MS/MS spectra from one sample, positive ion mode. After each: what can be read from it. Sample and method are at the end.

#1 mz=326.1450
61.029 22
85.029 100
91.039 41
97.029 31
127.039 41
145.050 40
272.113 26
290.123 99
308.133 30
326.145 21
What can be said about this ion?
Ion formula probably C12H24NO9+. (p = 0.61). Eluted at 0.3 min.
Structure candidates for C12H20O9 [M+NH4]+, most likely first: OCC1OC(OC2C3COC2C(O)CO3)C(O)C(O)C1O 18% | COC1OC(COC2OC(CO)C(O)C2O)C2(O)COC12 9% | something else 73%
Peaks: 61.029 = C2H5O2+ | 85.029 = C4H5O2+ | 91.039 = C3H7O3+ | 97.029 = C5H5O2+ | 127.039 = C6H7O3+ loss of C6H17NO6 | 145.050 = C6H9O4+ loss of C6H15NO5 | 272.113 = C12H18NO6+ loss of 3 H2O | 290.123 = C12H20NO7+ loss of 2 H2O | 308.133 = C12H22NO8+ loss of H2O | 326.145 = C12H24NO9+ (precursor)

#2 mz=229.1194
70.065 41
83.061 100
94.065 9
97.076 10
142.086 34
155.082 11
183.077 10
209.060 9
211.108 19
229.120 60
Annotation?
Ion formula probably C10H17N2O4+. (p = 0.57). Eluted at 0.4 min.
Peaks: 70.065 = C4H8N+ loss of C6H9NO4 | 83.061 = C4H7N2+ loss of C6H10O4 | 94.065 = C6H8N+ loss of C4H9NO4 | 97.076 = C5H9N2+ loss of C5H8O4 | 142.086 = C7H12NO2+ loss of C3H5NO2 | 155.082 = C7H11N2O2+ loss of C3H6O2 | 183.077 = C8H11N2O3+ loss of C2H6O | 211.108 = C10H15N2O3+ loss of H2O | 229.120 = C10H17N2O4+ (precursor)

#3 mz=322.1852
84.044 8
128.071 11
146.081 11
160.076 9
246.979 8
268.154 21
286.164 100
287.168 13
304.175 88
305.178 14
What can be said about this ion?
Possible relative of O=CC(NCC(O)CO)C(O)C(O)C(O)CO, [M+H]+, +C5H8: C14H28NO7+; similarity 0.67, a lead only. Candidate ion formulas, none certain: C14H28NO7+ (75% of fragment height). The first would be C14H27NO7 as [M+H]+. If C14H28NO7+: fragment formulas: 304.175 C14H26NO6+, 286.164 C14H24NO5+, 268.154 C14H22NO4+, 160.076 C10H10NO+, 146.081 C6H12NO3+, 128.071 C6H10NO2+, 84.044 C4H6NO+. Neutral losses: H2O to 304.175, 2 H2O to 286.164, 3 H2O to 268.154. Eluted at 0.4 min.

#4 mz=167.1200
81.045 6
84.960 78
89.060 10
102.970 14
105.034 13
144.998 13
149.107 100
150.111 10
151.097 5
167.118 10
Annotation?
Ion formula probably C9H15N2O+. Some main peaks are unassigned, so the spectrum may be mixed. Eluted at 0.5 min.

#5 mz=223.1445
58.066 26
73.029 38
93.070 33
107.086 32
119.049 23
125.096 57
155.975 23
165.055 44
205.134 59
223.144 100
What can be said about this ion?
Ion formula probably C12H19N2O2+. (p = 0.83). Eluted at 0.5 min.
Peaks: 58.066 = C3H8N+ loss of C9H11NO2 | 73.029 = C3H5O2+ loss of C9H14N2 | 93.070 = C7H9+ loss of C5H10N2O2 | 107.086 = C8H11+ loss of C4H8N2O2 | 119.049 = C8H7O+ loss of C4H12N2O | 125.096 = C8H13O+ loss of C4H6N2O | 205.134 = C12H17N2O+ loss of H2O | 223.144 = C12H19N2O2+ (precursor)

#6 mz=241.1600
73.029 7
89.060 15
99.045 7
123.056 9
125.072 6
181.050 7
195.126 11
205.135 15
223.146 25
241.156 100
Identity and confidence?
No annotation. Eluted at 1.3 min.

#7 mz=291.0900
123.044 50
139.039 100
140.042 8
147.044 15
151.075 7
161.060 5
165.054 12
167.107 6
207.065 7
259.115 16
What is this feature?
Candidate ion formulas, none certain: C12H19O6S+ (80% of fragment height). Eluted at 1.4 min.

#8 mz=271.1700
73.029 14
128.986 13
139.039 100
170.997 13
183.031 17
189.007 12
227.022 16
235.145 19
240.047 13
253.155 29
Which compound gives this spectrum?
Fragments with one fitting formula: 73.029 C3H5O2+. Eluted at 1.5 min.

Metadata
Sample origin: Homo sapiens
MS platform: Q Exactive
Study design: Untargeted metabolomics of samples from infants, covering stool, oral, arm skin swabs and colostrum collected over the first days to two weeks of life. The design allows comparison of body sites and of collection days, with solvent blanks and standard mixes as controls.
Material: feces
Extract: ethanol-water (9:1)
Time: day 8
Method: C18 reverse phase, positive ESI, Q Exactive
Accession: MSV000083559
